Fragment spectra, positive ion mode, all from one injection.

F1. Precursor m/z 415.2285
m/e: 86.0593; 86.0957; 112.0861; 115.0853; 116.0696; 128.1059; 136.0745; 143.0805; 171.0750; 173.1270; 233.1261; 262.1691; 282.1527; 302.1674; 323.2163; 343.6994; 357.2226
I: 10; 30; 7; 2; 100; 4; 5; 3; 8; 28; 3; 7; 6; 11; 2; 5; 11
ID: By mass alone: 173.1270 C8H17N2O2+, 171.0750 C7H11N2O3+, 116.0696 C5H10NO2+, 112.0861 C5H10N3+, 86.0957 C5H12N+, 86.0593 C4H8NO+. Possible markers: 86.0957 (leucine or isoleucine immonium). Formula: undetermined. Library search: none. It comes off at 124 s.

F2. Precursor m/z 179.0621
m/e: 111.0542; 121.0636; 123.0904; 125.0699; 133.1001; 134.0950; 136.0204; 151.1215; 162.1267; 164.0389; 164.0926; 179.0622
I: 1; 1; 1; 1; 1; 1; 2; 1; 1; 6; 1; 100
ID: [M+H]+ of C9H10N2S; best candidate, uncertain: N,N-dimethyl-1,3-benzothiazol-2-amine, CN(C)c1nc2ccccc2s1. It comes off at 129 s.
Candidates for C9H10N2S [M+H]+, with the chance of each: N,N-dimethyl-1,3-benzothiazol-2-amine, CN(C)c1nc2ccccc2s1 (0.53); something else (0.47)

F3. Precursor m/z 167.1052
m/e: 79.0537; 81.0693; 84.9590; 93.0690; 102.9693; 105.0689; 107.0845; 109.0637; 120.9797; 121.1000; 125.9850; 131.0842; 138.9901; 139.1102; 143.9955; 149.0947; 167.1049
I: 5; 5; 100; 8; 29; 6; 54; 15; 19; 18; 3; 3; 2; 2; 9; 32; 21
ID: Losses from the precursor: H2O to 149.0947, CH2O2 to 121.1000, C2H4O2 to 107.0845. Composition C10H15O2+; not identified further. Possibly formed in the source. Some main peaks are unassigned, so the spectrum may be mixed. It comes off at 130 s.

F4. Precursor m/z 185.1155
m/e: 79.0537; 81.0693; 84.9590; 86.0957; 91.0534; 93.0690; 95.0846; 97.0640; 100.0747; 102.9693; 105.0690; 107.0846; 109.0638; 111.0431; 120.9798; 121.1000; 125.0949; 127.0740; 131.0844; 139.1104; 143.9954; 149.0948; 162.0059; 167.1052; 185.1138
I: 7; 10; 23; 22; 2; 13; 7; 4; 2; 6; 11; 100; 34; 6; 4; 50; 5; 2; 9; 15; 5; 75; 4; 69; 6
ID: Losses from the precursor: H2O to 167.1052, 2 H2O to 149.0948, CH2O2 to 139.1104, CH2O2 + H2O to 121.1000. By mass alone: 167.1052 C10H15O2+, 139.1104 C9H15O+, 121.1000 C9H13+, 109.0638 C7H9O+, 107.0846 C8H11+, 93.0690 C7H9+, 81.0693 C6H9+, 79.0537 C6H7+. Formula: undetermined. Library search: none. It comes off at 130 s.

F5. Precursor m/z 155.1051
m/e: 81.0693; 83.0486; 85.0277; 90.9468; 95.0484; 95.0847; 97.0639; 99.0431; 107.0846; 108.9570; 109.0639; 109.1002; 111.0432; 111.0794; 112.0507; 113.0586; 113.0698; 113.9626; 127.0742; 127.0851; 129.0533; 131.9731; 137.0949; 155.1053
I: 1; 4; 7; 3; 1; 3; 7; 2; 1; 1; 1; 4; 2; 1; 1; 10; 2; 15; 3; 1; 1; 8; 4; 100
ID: Losses from the precursor: H2O to 137.0949, C2H4 to 127.0742, C3H6 to 113.0586, CH2O2 to 109.1002. C9H15O2+; most likely C9H14O2 as [M+H]+. No structure assigned. It comes off at 133 s.
Candidates for C9H14O2 [M+H]+, with the chance of each: 6-methyl-2-propyl-2,3-dihydropyran-4-one, CCCC1CC(=O)C=C(C)O1 (0.06); 6-methyl-2-propan-2-yl-2,3-dihydropyran-4-one, CC1=CC(=O)CC(C(C)C)O1 (0.05); CCCC1(C)OC(C)=CC1=O (in silico) (0.04); 3-hydroxy-5-propan-2-ylcyclohex-2-en-1-one, CC(C)C1CC(=O)C=C(O)C1 (0.04); something else (0.81)

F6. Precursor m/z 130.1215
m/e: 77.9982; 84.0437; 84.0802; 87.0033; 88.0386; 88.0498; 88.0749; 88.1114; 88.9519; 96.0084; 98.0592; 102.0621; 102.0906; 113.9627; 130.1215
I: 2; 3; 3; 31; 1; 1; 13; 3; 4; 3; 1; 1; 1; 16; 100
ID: Losses from the precursor: C3H6 to 88.0749. C7H16NO+; most likely C7H15NO as [M+H]+. No structure assigned. It comes off at 134 s.

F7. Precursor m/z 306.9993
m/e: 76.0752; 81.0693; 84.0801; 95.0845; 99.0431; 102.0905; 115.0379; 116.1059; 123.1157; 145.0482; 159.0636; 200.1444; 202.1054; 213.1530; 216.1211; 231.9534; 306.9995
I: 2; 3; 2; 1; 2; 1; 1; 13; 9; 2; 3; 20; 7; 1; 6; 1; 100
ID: Composition C10H9ClN4NaO2S+; not identified further. This ion alone may not settle the call. It comes off at 135 s.

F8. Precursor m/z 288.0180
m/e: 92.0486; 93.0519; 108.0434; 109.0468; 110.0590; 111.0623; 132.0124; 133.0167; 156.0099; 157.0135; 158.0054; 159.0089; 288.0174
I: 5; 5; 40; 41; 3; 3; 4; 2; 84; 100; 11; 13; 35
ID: Likely Cc1onc(NS(=O)(=O)c2ccc(N)cc2)c1Cl (C10H10ClN3O3S, [M+H]+). It comes off at 135 s.
Candidates for C10H10ClN3O3S [M+H]+, with the chance of each: Cc1onc(NS(=O)(=O)c2ccc(N)cc2)c1Cl (0.73); something else (0.27)

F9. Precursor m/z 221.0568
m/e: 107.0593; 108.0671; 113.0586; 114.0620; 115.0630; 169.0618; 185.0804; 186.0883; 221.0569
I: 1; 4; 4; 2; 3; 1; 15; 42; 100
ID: Losses from the precursor: HCl to 185.0804. Tentative composition C10H10ClN4+. It comes off at 136 s.
Candidates for C10H9ClN4 [M+H]+, with the chance of each: 4-N-(6-chloropyridazin-3-yl)benzene-1,4-diamine, Nc1ccc(Nc2ccc(Cl)nn2)cc1 (0.12); Nc1ccc(Nc2nccc(Cl)n2)cc1 (in silico) (0.03); something else (0.85)

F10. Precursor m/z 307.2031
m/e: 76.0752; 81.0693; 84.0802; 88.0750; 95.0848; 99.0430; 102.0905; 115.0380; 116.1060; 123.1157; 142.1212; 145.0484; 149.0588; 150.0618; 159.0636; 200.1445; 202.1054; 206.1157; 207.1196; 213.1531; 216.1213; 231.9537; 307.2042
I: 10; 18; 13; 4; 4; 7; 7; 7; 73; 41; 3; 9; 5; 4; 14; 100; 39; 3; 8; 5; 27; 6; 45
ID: By mass alone: 123.1157 C9H15+, 116.1060 C6H14NO+, 102.0905 C5H12NO+, 99.0430 C5H7O2+, 84.0802 C5H10N+, 81.0693 C6H9+, 76.0752 C3H10NO+. Formula: undetermined. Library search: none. It comes off at 136 s.

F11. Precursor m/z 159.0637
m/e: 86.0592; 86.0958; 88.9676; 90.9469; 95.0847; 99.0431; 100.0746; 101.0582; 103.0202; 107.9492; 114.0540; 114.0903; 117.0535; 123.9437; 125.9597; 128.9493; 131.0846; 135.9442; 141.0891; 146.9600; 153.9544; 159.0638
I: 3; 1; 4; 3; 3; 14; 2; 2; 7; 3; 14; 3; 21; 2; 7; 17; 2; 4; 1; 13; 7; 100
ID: Losses from the precursor: C2H2O to 117.0535, C2H4O2 to 99.0431. Tentative composition C7H11O4+. This scan alone may not settle the call. It comes off at 143 s.

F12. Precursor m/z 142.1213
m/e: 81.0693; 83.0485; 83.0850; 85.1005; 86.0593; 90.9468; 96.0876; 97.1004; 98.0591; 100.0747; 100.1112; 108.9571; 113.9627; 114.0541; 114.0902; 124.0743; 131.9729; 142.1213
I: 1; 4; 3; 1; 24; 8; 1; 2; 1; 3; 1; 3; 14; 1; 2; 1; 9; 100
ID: Losses from the precursor: C3H6 to 100.0747, C4H8 to 86.0593, C3H9N to 83.0485. Tentative composition C8H16NO+. It comes off at 143 s.

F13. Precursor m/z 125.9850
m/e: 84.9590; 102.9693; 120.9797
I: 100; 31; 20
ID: Likely calcium adduct ion: CaC3H4NO2+. It comes off at 144 s.

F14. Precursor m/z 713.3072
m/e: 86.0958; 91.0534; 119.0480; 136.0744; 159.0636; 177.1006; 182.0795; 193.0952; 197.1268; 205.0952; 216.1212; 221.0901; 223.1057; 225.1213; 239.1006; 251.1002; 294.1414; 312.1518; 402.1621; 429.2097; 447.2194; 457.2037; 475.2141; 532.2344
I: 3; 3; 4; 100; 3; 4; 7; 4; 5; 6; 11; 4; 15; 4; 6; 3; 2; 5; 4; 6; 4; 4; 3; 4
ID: C34H45N6O11+; most likely C34H44N6O11 as [M+H]+. No structure assigned. It comes off at 145 s.
Candidates for C34H44N6O11 [M+H]+, with the chance of each: CC(C)CC(NC(=O)C1CCC(=O)N1)C(=O)NC(CO)C(=O)NC(Cc1ccc(O)cc1)C(=O)NCC(=O)NC(Cc1ccc(O)cc1)C(=O)O (in silico) (0.14); CCC(C)C(NC(=O)C1CCC(=O)N1)C(=O)NC(CO)C(=O)NC(Cc1ccc(O)cc1)C(=O)NCC(=O)NC(Cc1ccc(O)cc1)C(=O)O (in silico) (0.04); something else (0.82)

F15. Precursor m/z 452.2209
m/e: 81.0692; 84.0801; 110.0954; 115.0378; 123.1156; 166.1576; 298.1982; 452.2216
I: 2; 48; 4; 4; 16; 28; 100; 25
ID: [M+Na]+ of C21H35NO8; best candidate, uncertain: COC(=O)CCC(=O)OCCN1C(C)(C)CC(OC(=O)CCC(=O)OC)CC1(C)C. It comes off at 146 s.
Candidates for C21H35NO8 [M+Na]+, with the chance of each: COC(=O)CCC(=O)OCCN1C(C)(C)CC(OC(=O)CCC(=O)OC)CC1(C)C (0.52); something else (0.48)

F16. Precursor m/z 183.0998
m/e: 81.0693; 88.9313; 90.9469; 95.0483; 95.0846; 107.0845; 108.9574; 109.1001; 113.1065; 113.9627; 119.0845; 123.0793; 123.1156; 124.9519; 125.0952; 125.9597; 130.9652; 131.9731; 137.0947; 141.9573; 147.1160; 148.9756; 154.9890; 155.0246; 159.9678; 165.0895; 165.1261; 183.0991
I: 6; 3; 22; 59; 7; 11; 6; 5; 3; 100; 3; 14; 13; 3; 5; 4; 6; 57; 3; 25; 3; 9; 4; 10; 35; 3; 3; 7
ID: Losses from the precursor: C2H4O2 to 123.0793. Tentative composition C10H15O3+. Possibly formed in the source. Some main peaks are unassigned, so the spectrum may be mixed. It comes off at 146 s.

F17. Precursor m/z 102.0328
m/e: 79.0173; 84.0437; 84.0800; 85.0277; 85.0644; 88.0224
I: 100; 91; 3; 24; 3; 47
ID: Formula: undetermined. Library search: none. It comes off at 147 s.

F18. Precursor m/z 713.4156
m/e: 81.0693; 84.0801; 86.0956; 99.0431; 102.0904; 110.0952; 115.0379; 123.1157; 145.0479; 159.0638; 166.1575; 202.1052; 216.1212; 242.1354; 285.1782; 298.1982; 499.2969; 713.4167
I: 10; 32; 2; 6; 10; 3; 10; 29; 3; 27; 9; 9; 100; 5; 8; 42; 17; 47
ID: Tentative composition C36H61N2O12+. It comes off at 150 s.

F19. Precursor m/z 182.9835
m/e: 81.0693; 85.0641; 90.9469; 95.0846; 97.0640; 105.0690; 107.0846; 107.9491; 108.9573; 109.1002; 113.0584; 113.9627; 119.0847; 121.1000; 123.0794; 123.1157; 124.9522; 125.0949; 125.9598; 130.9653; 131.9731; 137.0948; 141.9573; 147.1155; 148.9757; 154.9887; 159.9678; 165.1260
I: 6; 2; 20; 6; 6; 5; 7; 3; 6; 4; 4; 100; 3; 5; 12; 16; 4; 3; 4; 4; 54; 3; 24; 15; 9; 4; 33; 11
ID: Likely inorganic or metal-containing ion. This scan alone may not settle the call. It comes off at 150 s.

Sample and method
Organism: Homo sapiens
Mass spectrometer: Q Exactive
Material: tooth powder
Extract: methanol-water (1:1)
Method: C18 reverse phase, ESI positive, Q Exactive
Clinical group: no disease reported
Study: phase2 1000 teeth
Tags: Teeth, Stains
